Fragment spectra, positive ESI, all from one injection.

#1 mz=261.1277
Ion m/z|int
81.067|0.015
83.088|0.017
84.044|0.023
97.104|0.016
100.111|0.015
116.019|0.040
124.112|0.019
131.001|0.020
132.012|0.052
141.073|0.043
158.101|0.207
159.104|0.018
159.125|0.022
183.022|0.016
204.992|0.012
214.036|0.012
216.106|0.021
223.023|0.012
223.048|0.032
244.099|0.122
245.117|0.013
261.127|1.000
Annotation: Tentative composition C11H21N2O3S+. Eluted at 4.5 min.

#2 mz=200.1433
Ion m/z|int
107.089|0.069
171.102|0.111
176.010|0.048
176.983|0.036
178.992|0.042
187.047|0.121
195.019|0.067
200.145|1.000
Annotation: Tentative composition C14H18N+. Eluted at 4.5 min.

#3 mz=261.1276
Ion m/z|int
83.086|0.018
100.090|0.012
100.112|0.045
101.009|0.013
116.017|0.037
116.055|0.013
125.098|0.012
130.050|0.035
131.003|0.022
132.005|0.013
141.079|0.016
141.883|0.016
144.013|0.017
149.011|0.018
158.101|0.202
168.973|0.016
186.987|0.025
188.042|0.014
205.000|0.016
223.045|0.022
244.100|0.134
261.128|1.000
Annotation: Tentative composition C11H21N2O3S+. Eluted at 4.5 min.
Peak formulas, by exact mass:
- 83.086: C6H11+
- 100.112: C6H14N+
- 116.017: C4H6NOS+
- 130.050: C5H8NO3+
- 158.101: C8H16NS+
- 244.100: C11H18NO3S+ (loss of NH3)
- 261.128: precursor

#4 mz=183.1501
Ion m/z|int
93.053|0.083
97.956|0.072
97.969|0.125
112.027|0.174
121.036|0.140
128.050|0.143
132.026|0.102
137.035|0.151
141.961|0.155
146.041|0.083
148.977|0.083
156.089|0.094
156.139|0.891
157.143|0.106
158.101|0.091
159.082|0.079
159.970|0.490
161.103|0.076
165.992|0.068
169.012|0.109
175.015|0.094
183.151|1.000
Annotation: The ion is C10H19N2O+. This scan alone may not settle the call. Eluted at 4.5 min.

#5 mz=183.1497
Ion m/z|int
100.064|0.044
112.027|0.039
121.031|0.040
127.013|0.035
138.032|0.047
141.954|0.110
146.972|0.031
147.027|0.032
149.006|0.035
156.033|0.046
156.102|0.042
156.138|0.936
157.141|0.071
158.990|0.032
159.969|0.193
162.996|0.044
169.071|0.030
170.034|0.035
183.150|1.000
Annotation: Tentative composition C10H19N2O+. Eluted at 4.6 min.
Peak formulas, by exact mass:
- 156.138: C9H18NO+ (loss of HCN)
- 183.150: precursor

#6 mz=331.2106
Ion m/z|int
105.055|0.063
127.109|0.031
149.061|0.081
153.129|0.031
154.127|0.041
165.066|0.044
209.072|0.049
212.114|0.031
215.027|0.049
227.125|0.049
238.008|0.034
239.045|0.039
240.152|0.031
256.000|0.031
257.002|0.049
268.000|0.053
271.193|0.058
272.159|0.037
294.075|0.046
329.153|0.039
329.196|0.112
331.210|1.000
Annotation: By mass alone: 153.129 C10H17O+, 105.055 C4H9O3+. Eluted at 4.7 min.

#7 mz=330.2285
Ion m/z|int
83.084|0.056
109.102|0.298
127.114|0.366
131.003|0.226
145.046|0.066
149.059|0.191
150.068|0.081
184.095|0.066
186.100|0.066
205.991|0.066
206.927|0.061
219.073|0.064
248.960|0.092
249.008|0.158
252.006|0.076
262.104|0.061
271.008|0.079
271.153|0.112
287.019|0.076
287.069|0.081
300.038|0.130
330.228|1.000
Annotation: Tentative composition C17H32NO5+. This scan alone may not settle the call. Eluted at 4.7 min.

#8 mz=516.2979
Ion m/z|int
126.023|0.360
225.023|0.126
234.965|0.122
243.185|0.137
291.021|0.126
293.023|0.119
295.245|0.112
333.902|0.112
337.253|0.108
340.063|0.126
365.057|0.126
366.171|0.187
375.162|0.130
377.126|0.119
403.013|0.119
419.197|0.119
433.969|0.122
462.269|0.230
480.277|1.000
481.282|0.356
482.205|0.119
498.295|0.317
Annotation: Tentative composition C26H46NO7S+. Class: Steroids and steroid derivatives. Eluted at 5.0 min.
Possible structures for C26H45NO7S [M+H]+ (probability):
- taurohyocholic acid, CC(CCC(=O)NCCS(=O)(=O)O)C1CCC2C3C(O)C(O)C4CC(O)CCC4(C)C3CCC12C: 14%
- CC(CCC(=O)NCCS(=O)(=O)O)C1CCC2C3(O)CCC4CC(O)CCC4(C)C3CC(O)C12C: 4%
- none of these: 82%
Peak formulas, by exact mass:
- 126.023: C2H8NO3S+
- 225.023: C10H9O4S+
- 295.245: C19H35S+
- 337.253: C24H33O+
- 419.197: C19H33NO7S+•
- 462.269: C26H40NO4S+ (loss of 3 H2O)
- 480.277: C26H42NO5S+ (loss of 2 H2O)

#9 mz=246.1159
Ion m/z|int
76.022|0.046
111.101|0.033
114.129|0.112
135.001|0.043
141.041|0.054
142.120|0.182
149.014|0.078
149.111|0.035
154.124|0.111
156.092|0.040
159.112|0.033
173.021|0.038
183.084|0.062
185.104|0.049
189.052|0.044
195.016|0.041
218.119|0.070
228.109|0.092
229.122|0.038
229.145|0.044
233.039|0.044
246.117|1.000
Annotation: The ion is C11H20NO3S+. This scan alone may not settle the call. Eluted at 5.1 min.

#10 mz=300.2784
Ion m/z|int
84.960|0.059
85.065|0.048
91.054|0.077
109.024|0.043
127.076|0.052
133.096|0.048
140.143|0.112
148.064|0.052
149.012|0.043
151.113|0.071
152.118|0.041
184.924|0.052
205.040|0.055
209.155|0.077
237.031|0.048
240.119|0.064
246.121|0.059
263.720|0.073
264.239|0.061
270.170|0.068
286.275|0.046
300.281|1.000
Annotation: Not annotated. Eluted at 5.1 min.

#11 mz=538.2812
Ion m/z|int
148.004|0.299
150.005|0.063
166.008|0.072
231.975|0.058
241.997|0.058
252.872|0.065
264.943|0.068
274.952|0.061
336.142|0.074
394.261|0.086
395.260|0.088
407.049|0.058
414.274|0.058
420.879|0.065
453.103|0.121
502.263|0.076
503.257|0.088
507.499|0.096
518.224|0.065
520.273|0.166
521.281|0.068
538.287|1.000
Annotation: Mass differences fit H2O to 520.273, 2 H2O to 502.263. Eluted at 5.2 min.

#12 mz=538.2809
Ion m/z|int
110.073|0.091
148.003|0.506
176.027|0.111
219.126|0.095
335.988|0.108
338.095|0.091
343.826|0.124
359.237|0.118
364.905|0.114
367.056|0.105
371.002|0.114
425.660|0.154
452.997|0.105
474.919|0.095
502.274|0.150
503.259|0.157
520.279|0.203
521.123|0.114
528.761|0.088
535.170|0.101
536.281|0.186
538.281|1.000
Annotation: Tentative composition C26H45NNaO7S+. Eluted at 5.2 min.

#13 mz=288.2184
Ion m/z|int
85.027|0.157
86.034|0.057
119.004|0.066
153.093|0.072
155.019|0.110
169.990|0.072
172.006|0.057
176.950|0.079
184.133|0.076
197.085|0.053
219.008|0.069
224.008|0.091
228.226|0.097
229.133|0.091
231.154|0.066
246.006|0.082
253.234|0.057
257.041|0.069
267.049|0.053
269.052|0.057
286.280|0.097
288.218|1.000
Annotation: The ion is C15H30NO4+. This scan alone may not settle the call. Eluted at 5.2 min.

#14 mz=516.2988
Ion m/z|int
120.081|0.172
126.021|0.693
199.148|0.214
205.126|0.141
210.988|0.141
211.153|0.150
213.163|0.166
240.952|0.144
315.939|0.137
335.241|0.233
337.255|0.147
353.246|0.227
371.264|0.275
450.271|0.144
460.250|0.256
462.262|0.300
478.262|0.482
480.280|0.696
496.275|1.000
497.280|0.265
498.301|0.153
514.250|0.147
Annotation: The ion is C26H46NO7S+. Class: Steroids and steroid derivatives. Eluted at 5.2 min.
Peak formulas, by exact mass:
- 120.081: C8H10N+
- 126.021: C2H8NO3S+
- 199.148: C15H19+
- 205.126: C10H21O2S+
- 211.153: C13H23S+
- 213.163: C16H21+
- 335.241: C21H35OS+
- 353.246: C24H33O2+
- 371.264: C21H39O3S+
- 450.271: C25H40NO4S+ (loss of CH6O3)
- 480.280: C26H42NO5S+ (loss of 2 H2O)

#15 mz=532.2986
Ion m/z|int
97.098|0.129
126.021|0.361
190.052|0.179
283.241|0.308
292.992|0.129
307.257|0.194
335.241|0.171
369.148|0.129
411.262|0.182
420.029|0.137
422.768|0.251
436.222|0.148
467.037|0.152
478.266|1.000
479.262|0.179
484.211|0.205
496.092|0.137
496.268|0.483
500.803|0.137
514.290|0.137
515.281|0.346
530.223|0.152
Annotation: Mass differences fit H2O to 514.290, 3 H2O to 478.266. Eluted at 5.3 min.

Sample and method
Source: Mus musculus
Instrument: Bruker impact HD (Q-TOF)
Preparation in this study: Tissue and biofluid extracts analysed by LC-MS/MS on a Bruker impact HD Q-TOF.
Sample metadata: material: fetal liver; treatment: saline (vehicle control); time: embryonic day 17.5
Dataset: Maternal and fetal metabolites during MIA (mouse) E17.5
